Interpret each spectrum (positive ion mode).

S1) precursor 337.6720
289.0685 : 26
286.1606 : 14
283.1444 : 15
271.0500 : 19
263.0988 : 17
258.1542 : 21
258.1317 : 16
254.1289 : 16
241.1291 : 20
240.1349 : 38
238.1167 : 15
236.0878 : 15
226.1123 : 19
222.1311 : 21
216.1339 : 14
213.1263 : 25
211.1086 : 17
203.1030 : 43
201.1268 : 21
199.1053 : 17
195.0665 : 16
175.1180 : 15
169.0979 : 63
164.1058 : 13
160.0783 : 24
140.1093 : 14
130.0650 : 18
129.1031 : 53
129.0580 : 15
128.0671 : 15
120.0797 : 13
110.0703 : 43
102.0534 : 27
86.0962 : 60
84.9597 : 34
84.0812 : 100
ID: By mass alone: 130.0650 C9H8N+, 129.1031 C6H13N2O+, 86.0962 C5H12N+, 84.0812 C5H10N+. Commonly read as 130.0650 (indole methylene), 86.0962 (leucine or isoleucine immonium), 84.0812 (lysine or pipecolate immonium), though other structures fit. Retention time: 1.3 min.

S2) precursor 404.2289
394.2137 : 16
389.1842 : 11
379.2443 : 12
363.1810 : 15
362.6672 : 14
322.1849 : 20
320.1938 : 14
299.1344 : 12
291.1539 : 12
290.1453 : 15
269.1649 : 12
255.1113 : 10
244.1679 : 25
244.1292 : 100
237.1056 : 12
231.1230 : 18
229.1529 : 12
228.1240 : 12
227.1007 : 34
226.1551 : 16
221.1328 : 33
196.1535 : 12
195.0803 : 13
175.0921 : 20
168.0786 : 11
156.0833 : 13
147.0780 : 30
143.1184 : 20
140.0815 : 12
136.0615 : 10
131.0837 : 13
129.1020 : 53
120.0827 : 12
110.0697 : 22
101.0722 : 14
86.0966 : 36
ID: Tentative composition C20H30N5O4+. Estimated probability 0.53. Retention time: 1.3 min.

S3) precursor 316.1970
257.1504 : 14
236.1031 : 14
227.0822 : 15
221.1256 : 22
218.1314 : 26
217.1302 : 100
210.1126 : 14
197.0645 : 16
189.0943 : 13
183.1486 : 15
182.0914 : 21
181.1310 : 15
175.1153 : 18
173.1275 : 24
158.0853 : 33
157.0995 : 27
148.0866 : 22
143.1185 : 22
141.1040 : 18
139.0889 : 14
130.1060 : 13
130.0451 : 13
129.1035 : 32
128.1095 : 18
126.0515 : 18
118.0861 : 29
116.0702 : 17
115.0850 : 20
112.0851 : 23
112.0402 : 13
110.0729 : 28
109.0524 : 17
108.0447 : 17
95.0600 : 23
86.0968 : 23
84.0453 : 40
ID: By mass alone: 143.1185 C7H15N2O+, 108.0447 C6H6NO+, 95.0600 C5H7N2+, 86.0968 C5H12N+, 84.0453 C4H6NO+. Commonly read as 86.0968 (leucine or isoleucine immonium), 84.0453 (glutamate or glutamine fragment), though other structures fit. Retention time: 1.5 min.

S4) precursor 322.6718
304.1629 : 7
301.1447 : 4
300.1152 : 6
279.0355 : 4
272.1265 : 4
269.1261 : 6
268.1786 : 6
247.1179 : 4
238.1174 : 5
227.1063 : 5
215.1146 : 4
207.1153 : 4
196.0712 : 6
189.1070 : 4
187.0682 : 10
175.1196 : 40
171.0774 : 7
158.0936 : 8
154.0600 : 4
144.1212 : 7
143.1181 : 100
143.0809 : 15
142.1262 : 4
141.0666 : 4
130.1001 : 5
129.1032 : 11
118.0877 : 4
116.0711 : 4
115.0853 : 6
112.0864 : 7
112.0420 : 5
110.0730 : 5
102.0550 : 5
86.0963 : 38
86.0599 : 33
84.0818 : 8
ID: By mass alone: 112.0864 C5H10N3+, 86.0963 C5H12N+, 86.0599 C4H8NO+. Commonly read as 86.0963 (leucine or isoleucine immonium), though other structures fit. Retention time: 1.5 min.

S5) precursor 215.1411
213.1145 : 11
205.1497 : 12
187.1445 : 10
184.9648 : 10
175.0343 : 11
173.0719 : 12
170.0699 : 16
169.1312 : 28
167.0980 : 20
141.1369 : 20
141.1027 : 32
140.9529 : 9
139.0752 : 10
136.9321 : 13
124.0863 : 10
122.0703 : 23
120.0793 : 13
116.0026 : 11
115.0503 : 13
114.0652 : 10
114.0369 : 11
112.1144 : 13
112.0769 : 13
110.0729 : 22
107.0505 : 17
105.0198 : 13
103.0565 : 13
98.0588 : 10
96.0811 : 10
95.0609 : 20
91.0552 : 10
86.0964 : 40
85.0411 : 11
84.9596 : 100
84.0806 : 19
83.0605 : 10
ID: By mass alone: 141.1027 C7H13N2O+, 115.0503 C4H7N2O2+, 96.0811 C6H10N+, 95.0609 C5H7N2+, 91.0552 C7H7+. Retention time: 1.7 min.

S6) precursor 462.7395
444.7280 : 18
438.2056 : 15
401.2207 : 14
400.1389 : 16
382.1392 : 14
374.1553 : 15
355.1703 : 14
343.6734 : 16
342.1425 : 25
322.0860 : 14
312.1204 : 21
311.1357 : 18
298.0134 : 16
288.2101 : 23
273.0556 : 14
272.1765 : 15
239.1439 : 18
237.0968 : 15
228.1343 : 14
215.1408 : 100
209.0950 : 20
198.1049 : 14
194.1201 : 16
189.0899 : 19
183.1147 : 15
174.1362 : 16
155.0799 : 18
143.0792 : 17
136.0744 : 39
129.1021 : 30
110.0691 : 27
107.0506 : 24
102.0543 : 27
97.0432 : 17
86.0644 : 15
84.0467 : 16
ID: Mass differences fit H2O to 444.7280. By mass alone: 102.0543 C4H8NO2+. Retention time: 1.7 min.

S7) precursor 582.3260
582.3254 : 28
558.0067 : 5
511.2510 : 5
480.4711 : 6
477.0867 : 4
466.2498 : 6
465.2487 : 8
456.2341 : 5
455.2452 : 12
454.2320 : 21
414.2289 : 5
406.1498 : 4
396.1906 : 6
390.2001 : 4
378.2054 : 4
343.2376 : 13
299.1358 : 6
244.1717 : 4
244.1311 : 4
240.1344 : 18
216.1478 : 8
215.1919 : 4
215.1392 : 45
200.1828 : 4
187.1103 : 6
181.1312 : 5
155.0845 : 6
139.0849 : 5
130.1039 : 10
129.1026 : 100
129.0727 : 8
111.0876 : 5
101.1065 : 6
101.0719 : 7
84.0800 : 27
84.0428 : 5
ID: C26H44N7O8+; most likely C26H43N7O8 as [M+H]+. No structure assigned. Estimated probability 0.79. Retention time: 1.9 min.
Possible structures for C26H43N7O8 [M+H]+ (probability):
  CC(C)C(NC(=O)C1CCCN1C(=O)C(CCCCN)NC(=O)C(CCC(N)=O)NC(=O)C1CCC(=O)N1)C(=O)O (in silico) 14%
  something else 86%

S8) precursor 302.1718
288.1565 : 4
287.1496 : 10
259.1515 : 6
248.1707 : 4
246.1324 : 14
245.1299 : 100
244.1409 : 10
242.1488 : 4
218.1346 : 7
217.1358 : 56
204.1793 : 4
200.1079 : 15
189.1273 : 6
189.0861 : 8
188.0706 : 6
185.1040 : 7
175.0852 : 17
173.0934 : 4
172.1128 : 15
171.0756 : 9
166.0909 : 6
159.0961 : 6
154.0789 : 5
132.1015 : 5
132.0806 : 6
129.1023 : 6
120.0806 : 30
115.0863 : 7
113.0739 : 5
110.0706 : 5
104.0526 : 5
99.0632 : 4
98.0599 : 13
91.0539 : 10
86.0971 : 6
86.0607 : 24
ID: By mass alone: 171.0756 C7H11N2O3+, 120.0806 C8H10N+, 115.0863 C5H11N2O+, 91.0539 C7H7+, 86.0607 C4H8NO+. Commonly read as 120.0806 (phenylalanine immonium), though other structures fit. Retention time: 2.1 min.

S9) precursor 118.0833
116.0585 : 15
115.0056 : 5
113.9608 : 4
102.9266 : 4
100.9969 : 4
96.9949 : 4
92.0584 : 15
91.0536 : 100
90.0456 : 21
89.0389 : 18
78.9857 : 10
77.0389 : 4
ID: No annotation. Retention time: 2.1 min.

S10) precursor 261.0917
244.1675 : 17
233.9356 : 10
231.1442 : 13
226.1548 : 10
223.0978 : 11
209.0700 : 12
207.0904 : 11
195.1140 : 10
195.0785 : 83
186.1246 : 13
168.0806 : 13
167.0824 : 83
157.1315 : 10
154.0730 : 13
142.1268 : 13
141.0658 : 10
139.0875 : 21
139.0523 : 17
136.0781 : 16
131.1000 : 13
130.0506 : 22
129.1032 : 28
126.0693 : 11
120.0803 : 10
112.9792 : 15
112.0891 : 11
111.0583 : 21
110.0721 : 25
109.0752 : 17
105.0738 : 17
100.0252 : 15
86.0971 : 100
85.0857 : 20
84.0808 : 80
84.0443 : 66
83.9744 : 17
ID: Tentatively PyroGlu-Met, CSCCC(NC(=O)C1CCC(=O)N1)C(=O)O or a related isomer (C10H16N2O4S, [M+H]+). This scan alone may not settle the call. Estimated probability 0.51. Retention time: 2.1 min.
Possible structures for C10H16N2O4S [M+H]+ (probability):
  PyroGlu-Met, CSCCC(NC(=O)C1CCC(=O)N1)C(=O)O 11%
  something else 89%

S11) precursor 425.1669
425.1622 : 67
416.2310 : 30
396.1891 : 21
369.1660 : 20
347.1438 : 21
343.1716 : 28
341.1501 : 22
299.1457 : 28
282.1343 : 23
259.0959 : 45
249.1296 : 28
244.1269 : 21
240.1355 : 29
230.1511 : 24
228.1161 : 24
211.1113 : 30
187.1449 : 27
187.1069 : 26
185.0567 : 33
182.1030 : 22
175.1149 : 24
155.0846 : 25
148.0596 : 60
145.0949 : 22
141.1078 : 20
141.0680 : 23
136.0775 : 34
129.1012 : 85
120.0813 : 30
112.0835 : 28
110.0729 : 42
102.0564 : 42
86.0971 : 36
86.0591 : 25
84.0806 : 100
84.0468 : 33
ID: By mass alone: 155.0846 C12H11+, 120.0813 C8H10N+, 86.0971 C5H12N+, 86.0591 C4H8NO+, 84.0806 C5H10N+. Commonly read as 120.0813 (phenylalanine immonium), 86.0971 (leucine or isoleucine immonium), 84.0806 (lysine or pipecolate immonium), though other structures fit. Retention time: 2.2 min.

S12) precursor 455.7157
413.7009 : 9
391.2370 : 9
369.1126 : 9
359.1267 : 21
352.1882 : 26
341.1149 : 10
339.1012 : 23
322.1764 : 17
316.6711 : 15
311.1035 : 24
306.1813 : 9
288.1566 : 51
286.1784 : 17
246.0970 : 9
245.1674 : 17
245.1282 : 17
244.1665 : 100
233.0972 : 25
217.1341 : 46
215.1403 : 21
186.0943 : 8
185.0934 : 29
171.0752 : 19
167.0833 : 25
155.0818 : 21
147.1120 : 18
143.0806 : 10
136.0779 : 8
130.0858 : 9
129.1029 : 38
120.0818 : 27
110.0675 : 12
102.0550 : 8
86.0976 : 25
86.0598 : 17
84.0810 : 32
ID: By mass alone: 147.1120 C6H15N2O2+, 143.0806 C6H11N2O2+, 129.1029 C6H13N2O+, 86.0598 C4H8NO+, 84.0810 C5H10N+. Commonly read as 84.0810 (lysine or pipecolate immonium), though other structures fit. Retention time: 2.4 min.

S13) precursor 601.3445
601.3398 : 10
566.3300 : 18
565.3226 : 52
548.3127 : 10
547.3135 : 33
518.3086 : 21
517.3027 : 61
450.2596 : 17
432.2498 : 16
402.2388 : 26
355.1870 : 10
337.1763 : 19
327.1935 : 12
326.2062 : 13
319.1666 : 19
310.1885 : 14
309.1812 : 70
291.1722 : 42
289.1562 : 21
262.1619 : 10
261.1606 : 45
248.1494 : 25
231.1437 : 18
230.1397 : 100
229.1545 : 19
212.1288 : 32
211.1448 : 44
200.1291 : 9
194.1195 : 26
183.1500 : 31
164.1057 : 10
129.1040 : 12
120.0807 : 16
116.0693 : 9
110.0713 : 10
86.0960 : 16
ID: Mass differences fit 2 H2O to 565.3226, 3 H2O to 547.3135. C28H49N4O10+; most likely C28H48N4O10 as [M+H]+. No structure assigned. Estimated probability 0.74. Retention time: 2.6 min.

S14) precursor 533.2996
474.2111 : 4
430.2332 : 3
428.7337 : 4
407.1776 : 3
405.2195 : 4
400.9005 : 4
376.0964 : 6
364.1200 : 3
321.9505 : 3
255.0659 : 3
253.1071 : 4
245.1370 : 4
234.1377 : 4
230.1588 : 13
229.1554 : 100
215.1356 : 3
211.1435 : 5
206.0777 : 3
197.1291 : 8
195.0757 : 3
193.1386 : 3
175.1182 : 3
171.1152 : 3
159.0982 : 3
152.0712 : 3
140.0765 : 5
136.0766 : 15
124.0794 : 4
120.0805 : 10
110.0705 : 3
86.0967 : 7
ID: Tentative composition C27H41N4O7+. This scan alone may not settle the call. Estimated probability 0.72. Retention time: 3.2 min.

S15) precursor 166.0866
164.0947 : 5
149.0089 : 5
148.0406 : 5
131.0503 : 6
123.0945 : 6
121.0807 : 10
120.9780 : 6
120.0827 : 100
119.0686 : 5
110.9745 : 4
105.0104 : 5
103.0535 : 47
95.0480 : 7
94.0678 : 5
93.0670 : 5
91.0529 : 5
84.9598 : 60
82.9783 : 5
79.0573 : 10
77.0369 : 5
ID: Tentative composition C9H12NO2+. This scan alone may not settle the call. Retention time: 3.4 min.

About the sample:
Organism: Fusobacterium nucleatum
Mass spectrometer: maXis
Method: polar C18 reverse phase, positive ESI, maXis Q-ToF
Material: bacterial culture
Medium: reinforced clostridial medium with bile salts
Time: 72 h anaerobic incubation
Extract: methanol
Strain: Fusobacterium nucleatum CTI_06
Study: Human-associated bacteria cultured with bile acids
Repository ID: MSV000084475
